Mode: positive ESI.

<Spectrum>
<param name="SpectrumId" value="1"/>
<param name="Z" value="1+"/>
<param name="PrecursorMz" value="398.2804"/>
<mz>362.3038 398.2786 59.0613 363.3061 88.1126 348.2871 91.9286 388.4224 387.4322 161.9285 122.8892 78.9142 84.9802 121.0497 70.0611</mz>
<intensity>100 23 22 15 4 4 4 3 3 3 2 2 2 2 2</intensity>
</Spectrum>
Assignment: Losses from the precursor: HCl to 362.3038. By mass alone: 59.0613 C2H7N2+. Retention time: 4.9 min.

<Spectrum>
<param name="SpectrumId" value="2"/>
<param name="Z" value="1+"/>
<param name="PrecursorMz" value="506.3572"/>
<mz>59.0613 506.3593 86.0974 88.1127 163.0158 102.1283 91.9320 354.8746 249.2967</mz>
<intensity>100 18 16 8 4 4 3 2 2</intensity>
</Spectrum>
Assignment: By mass alone: 88.1127 C5H14N+, 86.0974 C5H12N+, 59.0613 C2H7N2+. Retention time: 5.0 min.

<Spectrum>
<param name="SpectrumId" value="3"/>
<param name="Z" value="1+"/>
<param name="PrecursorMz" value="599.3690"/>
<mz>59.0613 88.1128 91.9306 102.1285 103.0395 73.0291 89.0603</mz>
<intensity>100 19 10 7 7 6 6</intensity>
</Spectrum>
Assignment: By mass alone: 103.0395 C4H7O3+, 102.1285 C6H16N+, 89.0603 C4H9O2+, 88.1128 C5H14N+, 73.0291 C3H5O2+, 59.0613 C2H7N2+. Retention time: 5.0 min.

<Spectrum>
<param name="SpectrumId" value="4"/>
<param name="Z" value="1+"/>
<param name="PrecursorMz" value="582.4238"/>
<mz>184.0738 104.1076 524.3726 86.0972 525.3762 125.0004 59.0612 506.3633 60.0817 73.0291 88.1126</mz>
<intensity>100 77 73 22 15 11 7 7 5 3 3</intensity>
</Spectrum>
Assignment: By mass alone: 104.1076 C5H14NO+, 86.0972 C5H12N+, 60.0817 C3H10N+, 59.0612 C2H7N2+. Retention time: 5.0 min.

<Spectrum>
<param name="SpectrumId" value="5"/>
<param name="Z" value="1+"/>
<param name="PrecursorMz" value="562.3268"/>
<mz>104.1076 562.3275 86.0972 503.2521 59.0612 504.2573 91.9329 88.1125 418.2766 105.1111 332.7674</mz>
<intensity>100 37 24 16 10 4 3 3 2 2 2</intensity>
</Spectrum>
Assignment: A weak lead: LPC 18:0, C26H54NO7P, [M+K]+. Estimated probability 0.55. Retention time: 4.9 min.
Annotated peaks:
- 562.3275: precursor
- 104.1076: C5H14NO+
- 86.0972: C5H12N+

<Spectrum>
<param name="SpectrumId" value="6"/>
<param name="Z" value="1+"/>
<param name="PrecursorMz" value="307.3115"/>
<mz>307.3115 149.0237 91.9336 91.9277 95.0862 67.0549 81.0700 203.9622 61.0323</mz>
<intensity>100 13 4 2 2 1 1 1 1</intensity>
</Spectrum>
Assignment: By mass alone: 95.0862 C7H11+, 81.0700 C6H9+, 67.0549 C5H7+. Retention time: 5.0 min.

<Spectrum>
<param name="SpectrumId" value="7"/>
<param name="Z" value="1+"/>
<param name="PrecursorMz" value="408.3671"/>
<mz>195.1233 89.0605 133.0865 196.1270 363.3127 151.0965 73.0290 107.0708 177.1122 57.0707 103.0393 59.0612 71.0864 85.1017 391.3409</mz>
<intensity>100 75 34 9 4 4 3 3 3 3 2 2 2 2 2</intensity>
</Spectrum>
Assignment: [M+NH4]+ of C22H46O5; a weak lead is 2-[2-[2-(2-tetradecoxyethoxy)ethoxy]ethoxy]ethanol, CCCCCCCCCCCCCCOCCOCCOCCOCCO or something close to it. Likely class: Organooxygen compounds. Estimated probability 0.63. Retention time: 5.0 min.
Ranked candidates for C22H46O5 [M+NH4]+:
- 2-[2-[2-(2-tetradecoxyethoxy)ethoxy]ethoxy]ethanol, CCCCCCCCCCCCCCOCCOCCOCCOCCO: 63%
- something else: 37%
Annotated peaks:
- 195.1233: C8H19O5+

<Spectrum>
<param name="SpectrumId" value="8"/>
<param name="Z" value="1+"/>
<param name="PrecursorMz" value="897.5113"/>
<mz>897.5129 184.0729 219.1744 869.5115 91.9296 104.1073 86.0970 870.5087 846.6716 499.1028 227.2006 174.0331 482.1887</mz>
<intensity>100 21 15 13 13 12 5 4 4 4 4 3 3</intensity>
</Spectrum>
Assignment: Losses from the precursor: HCN to 870.5087. By mass alone: 104.1073 C5H14NO+, 86.0970 C5H12N+. Retention time: 5.0 min.

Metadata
Organism: Homo sapiens
Instrument: Q-Exactive
Preparation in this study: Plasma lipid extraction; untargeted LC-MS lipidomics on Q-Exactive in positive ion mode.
Material: plasma
Method: positive mode LC-MS, Q-Exactive
Clinical group: early-stage lung cancer
Data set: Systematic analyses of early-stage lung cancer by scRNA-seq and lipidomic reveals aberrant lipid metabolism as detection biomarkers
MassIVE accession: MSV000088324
